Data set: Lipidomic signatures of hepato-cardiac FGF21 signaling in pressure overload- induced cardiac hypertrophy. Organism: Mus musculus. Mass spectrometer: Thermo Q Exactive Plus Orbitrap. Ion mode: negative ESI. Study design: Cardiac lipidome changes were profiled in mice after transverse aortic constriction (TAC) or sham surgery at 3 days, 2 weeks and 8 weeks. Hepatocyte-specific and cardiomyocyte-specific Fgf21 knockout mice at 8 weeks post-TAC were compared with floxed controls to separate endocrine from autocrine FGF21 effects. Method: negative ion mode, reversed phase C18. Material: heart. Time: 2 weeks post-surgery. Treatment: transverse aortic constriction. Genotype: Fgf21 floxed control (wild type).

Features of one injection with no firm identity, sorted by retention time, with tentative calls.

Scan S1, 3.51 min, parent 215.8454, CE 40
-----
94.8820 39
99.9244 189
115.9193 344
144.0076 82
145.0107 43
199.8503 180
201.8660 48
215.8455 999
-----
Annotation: Reads as inorganic or metal-containing ion. (p = 0.80)

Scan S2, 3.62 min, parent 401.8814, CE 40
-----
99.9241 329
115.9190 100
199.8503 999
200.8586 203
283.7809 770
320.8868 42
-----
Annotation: Reads as inorganic or metal-containing ion. (p = 0.80)

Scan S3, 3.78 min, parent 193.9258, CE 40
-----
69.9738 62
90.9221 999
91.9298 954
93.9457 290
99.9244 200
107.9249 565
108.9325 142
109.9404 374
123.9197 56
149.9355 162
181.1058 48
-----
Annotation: Reads as inorganic or metal-containing ion. (p = 0.80)

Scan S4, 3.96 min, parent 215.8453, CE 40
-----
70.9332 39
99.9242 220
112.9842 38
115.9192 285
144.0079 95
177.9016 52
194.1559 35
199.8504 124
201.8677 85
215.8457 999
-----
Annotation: Reads as inorganic or metal-containing ion. (p = 0.80)

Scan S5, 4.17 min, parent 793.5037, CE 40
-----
73.0664 100 "C4H9O-"
78.9578 94
84.8898 96
279.2328 992 "C18H31O2-"
293.1786 112
303.2327 999 "C20H31O2-"
685.0070 121
793.5098 337 "C44H74O10P- precursor"
-----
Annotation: Tentative composition C44H74O10P-. Likely class: Glycerophospholipids. (p = 0.81)

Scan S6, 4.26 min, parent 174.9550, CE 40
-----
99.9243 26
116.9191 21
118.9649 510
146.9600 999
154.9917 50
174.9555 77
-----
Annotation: Reads as inorganic or metal-containing ion. (p = 0.80)

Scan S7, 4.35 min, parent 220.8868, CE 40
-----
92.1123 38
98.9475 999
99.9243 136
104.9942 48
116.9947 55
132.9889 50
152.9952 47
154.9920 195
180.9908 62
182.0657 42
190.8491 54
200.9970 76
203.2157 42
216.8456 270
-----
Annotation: Reads as inorganic or metal-containing ion. (p = 0.80) The spectrum may be mixed.

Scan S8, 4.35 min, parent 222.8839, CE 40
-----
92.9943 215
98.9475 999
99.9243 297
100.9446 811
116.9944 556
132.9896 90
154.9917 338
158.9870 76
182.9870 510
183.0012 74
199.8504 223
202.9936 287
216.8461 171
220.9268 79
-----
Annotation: Reads as inorganic or metal-containing ion. (p = 0.80) The spectrum may be mixed.

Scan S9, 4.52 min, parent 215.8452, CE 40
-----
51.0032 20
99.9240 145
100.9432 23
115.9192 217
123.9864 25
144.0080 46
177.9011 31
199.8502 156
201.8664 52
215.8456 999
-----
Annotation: Reads as inorganic or metal-containing ion. (p = 0.80)

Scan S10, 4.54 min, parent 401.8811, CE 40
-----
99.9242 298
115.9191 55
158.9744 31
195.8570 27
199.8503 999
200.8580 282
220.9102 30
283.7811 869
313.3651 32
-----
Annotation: Reads as inorganic or metal-containing ion. (p = 0.80)

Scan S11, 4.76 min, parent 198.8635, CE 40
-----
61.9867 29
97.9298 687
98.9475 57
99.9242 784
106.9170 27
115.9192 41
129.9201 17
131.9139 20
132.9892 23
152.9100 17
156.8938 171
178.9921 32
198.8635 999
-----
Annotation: Reads as inorganic or metal-containing ion. (p = 0.80)

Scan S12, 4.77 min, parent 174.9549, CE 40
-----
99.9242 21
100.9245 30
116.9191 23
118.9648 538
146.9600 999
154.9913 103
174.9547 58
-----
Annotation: Reads as inorganic or metal-containing ion. (p = 0.80)

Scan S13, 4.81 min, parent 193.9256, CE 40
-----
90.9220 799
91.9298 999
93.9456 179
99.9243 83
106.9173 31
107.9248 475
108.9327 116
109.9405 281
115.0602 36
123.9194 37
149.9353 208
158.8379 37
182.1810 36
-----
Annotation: Reads as inorganic or metal-containing ion. (p = 0.80)

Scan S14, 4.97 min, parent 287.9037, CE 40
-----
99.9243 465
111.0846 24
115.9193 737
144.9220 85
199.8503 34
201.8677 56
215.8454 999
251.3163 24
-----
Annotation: Reads as inorganic or metal-containing ion. (p = 0.80)

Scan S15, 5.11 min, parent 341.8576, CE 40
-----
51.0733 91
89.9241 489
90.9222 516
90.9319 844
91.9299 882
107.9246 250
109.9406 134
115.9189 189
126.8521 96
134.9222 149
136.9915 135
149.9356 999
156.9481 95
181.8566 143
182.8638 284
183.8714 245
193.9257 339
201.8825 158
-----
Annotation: Reads as inorganic or metal-containing ion. (p = 0.80)

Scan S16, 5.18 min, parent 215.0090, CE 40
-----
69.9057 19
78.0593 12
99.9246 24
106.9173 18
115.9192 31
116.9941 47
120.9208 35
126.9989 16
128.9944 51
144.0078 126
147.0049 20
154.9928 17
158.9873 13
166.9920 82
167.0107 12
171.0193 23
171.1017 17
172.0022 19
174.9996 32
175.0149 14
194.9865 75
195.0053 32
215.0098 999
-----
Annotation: Reads as metal adduct ion. (p = 0.53)

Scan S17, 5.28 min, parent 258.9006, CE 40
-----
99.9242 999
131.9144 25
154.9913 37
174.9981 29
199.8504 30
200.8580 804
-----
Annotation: Reads as inorganic or metal-containing ion. (p = 0.80)

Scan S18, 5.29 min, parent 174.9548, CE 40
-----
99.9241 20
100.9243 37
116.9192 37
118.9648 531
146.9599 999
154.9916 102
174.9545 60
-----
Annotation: Reads as inorganic or metal-containing ion. (p = 0.80)

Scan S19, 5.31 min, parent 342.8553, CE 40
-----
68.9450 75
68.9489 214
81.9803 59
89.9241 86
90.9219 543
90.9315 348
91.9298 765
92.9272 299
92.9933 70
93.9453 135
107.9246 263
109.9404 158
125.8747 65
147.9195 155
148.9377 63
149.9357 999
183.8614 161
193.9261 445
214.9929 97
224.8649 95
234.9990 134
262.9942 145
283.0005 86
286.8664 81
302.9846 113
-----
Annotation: Reads as inorganic or metal-containing ion. (p = 0.80)
